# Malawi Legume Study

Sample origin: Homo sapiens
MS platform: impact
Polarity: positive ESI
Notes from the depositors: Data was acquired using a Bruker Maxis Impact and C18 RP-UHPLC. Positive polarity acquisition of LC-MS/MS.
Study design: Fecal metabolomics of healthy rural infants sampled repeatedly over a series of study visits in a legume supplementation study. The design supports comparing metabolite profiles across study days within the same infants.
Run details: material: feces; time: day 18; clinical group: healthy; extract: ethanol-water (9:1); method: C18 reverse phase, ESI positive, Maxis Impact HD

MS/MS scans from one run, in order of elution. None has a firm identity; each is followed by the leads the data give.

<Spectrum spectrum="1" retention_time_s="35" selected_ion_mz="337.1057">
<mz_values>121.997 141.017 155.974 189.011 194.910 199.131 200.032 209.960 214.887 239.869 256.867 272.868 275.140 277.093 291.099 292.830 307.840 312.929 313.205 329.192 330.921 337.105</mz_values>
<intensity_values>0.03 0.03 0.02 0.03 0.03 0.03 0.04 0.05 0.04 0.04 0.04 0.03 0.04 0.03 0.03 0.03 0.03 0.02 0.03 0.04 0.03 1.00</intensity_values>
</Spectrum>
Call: Best ion formula, uncertain: C18H18NaO5+. Another ion of the same compound would help confirm this.

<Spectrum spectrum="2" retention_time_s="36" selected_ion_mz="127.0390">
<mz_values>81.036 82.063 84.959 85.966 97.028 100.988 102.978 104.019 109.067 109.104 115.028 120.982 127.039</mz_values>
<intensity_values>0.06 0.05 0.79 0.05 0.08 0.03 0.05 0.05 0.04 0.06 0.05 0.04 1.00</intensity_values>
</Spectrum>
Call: Best ion formula, uncertain: C6H7O3+. A better scan would help confirm this.

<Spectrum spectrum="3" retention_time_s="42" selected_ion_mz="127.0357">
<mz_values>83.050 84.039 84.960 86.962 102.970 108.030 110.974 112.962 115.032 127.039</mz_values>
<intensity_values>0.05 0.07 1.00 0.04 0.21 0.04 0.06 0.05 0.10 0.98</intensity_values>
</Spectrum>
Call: Likely inorganic or metal-containing ion. A better scan would help confirm this.

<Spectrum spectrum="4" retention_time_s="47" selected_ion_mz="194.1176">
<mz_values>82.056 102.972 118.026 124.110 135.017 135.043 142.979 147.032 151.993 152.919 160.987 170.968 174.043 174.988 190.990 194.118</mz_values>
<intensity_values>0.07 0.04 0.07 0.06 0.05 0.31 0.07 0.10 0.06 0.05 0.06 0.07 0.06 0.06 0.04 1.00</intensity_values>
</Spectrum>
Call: Best ion formula, uncertain: C11H16NO2+.

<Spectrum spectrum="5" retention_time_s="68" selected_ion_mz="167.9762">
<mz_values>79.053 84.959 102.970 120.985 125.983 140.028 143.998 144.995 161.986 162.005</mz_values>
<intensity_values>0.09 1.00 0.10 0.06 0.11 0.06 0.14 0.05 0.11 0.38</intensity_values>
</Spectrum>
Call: Likely inorganic or metal-containing ion.

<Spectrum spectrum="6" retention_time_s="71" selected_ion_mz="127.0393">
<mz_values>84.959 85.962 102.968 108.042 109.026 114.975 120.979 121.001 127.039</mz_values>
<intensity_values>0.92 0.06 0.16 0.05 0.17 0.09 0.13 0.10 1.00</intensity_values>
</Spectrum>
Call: Best ion formula, uncertain: C6H7O3+. The call may need more than this one scan. Much of the strong signal is not assigned to this ion.

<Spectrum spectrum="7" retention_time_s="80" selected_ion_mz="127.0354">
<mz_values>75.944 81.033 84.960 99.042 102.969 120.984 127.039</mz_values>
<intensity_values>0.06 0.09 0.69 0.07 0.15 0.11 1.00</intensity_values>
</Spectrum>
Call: Likely inorganic or metal-containing ion.

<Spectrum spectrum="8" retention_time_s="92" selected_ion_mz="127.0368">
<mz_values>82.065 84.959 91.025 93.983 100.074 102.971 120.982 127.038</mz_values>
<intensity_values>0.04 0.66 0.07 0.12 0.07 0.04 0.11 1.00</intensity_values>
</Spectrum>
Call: Likely inorganic or metal-containing ion.

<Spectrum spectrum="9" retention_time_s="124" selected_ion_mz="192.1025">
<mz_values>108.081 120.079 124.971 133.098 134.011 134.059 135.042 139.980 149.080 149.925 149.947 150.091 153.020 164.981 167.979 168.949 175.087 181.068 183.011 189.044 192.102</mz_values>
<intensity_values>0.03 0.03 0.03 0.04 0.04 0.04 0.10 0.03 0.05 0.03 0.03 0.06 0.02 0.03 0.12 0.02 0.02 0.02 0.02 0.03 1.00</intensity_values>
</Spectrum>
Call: Best ion formula, uncertain: C11H14NO2+.

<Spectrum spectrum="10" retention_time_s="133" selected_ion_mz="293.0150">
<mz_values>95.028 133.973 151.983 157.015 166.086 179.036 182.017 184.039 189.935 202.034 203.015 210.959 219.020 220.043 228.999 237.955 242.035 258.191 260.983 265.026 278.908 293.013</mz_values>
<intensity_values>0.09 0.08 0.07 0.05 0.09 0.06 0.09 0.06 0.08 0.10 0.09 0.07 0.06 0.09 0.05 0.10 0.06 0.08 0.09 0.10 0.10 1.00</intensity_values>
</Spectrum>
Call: Best ion formula, uncertain: C9H10N4NaO2S2+. A better scan would help confirm this.

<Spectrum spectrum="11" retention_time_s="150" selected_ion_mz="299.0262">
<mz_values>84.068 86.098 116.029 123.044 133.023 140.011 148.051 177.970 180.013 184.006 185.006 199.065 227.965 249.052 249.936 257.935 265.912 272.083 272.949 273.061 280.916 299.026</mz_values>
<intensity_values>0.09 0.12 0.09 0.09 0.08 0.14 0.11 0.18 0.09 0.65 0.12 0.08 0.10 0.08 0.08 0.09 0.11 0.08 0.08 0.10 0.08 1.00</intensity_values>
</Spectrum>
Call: Best ion formula, uncertain: C10H11N4O3S2+. A better scan would help confirm this.

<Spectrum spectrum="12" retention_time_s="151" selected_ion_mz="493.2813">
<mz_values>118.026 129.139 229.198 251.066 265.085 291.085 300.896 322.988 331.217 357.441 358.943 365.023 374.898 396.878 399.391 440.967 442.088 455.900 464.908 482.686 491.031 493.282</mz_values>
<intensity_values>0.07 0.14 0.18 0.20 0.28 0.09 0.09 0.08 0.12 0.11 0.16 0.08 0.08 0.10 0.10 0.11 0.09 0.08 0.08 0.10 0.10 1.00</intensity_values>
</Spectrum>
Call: The ion is C28H37N4O4+. A better scan would help confirm this.

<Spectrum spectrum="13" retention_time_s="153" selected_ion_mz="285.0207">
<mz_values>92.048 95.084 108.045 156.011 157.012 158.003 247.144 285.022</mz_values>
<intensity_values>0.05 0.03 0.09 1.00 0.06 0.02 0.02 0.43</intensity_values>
<label>"" "" "C6H6NO+" "C6H6NO2S+ from *S(=O)(=O)c1ccc(N)cc1" "" "" "" "C10H10ClN4O2S+ (precursor)"</label>
</Spectrum>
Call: Likely Sulfachloropyridazine, Nc1ccc(S(=O)(=O)Nc2ccc(Cl)nn2)cc1 (C10H9ClN4O2S, [M+H]+). Class: Benzene and substituted derivatives.
Possible structures for C10H9ClN4O2S [M+H]+ (probability): Sulfachloropyridazine, Nc1ccc(S(=O)(=O)Nc2ccc(Cl)nn2)cc1: 0.73; Sulfaclozine, Nc1ccc(S(=O)(=O)Nc2cncc(Cl)n2)cc1: 0.09; something else: 0.18

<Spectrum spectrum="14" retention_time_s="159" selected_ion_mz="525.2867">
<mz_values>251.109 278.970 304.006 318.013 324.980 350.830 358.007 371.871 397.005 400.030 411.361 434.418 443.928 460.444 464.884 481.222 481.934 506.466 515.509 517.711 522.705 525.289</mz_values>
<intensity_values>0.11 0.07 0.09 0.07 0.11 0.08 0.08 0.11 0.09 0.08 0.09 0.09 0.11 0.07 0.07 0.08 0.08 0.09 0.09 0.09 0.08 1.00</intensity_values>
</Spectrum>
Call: Best ion formula, uncertain: C22H46NaO12+. Another ion of the same compound would help confirm this.

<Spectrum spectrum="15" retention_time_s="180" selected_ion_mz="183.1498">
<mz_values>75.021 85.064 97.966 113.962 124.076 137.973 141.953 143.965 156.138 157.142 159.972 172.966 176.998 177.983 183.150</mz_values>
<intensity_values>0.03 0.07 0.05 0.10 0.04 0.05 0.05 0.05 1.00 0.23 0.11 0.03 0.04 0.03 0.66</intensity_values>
<label>"" "C5H9O+ (C5H10N2 lost)" "" "" "C7H10NO+ (C3H9N lost)" "" "" "" "C9H18NO+ (HCN lost)" "" "" "" "" "" "C10H19N2O+ (precursor)"</label>
</Spectrum>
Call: C10H19N2O+; most likely C10H18N2O as [M+H]+. No structure assigned. A better scan would help confirm this.

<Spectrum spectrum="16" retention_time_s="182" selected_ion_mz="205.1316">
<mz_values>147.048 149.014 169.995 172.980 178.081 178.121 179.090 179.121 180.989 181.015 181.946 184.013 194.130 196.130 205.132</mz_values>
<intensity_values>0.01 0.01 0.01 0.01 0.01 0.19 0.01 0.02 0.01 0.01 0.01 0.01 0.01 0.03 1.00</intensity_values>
<label>"" "" "" "" "" "C9H17NNaO+ (HCN lost)" "" "" "" "" "" "" "" "" "C10H18N2NaO+ (precursor)"</label>
</Spectrum>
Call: The ion is C10H18N2NaO+. A better scan would help confirm this.

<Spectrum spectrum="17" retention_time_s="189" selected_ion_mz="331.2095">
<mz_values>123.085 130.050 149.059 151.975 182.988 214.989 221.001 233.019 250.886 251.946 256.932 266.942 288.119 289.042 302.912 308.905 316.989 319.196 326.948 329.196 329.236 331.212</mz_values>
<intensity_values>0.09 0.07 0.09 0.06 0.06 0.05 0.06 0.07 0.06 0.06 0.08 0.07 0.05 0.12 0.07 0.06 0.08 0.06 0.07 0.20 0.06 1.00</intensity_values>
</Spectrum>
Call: Small ions: 130.050 C5H8NO3+.

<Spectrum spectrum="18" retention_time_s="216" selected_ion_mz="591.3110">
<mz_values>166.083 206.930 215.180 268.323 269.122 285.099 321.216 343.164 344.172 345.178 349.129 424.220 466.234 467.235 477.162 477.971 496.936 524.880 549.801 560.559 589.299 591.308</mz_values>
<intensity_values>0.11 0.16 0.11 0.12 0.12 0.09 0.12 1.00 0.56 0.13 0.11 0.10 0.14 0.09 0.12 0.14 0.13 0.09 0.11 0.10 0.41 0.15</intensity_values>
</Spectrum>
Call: Best ion formula, uncertain: C33H41N4O6+. What was isolated is the M+2 isotope of that ion.

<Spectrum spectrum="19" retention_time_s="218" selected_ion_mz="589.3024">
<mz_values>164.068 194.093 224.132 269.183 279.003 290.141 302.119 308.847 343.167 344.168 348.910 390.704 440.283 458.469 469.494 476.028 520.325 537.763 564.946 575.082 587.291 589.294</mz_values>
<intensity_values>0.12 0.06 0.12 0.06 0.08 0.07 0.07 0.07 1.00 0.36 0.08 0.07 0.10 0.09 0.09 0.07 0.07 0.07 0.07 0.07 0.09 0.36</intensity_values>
<label>"" "C9H12N3O2+" "" "C9H25N4O5+" "" "" "C20H16NO2+" "" "" "" "" "" "" "" "" "" "" "" "" "" "" ""</label>
</Spectrum>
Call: Best ion formula, uncertain: C33H41N4O6+.
Possible structures for C33H40N4O6 [M+H]+ (probability): C=CC1=C(C)C(CC2=NC(=Cc3[nH]c(CC4NC(=O)C(C)=C4CC)c(C)c3CCC(=O)O)C(CCC(=O)O)=C2C)NC1=O: 0.40; something else: 0.60

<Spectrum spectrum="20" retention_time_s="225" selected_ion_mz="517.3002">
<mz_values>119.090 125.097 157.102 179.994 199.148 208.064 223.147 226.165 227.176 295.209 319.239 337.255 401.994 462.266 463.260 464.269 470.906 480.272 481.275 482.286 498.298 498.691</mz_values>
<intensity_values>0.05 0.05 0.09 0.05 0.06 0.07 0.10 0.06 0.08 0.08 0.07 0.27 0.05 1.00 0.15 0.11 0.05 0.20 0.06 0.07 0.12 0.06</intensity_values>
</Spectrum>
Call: Small ions: 157.102 C12H13+, 125.097 C8H13O+.

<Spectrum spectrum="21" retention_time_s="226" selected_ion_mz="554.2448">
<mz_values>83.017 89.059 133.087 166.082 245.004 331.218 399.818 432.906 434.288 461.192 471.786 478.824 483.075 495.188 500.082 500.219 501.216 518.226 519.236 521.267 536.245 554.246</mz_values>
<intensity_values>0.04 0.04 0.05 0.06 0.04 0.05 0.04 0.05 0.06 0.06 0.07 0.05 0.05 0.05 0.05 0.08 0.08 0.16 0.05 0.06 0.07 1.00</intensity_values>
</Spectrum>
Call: Precursor loses 2 H2O to 518.226. Small ions: 89.059 C4H9O2+.

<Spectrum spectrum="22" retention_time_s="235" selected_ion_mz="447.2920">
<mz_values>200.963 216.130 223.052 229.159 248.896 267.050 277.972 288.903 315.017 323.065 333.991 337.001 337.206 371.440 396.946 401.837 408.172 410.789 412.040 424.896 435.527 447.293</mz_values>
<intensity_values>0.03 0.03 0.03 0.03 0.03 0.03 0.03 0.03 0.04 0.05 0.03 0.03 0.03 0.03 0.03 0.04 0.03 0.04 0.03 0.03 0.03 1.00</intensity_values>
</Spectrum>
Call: Best ion formula, uncertain: C21H44NaO8+. Another ion of the same compound would help confirm this.
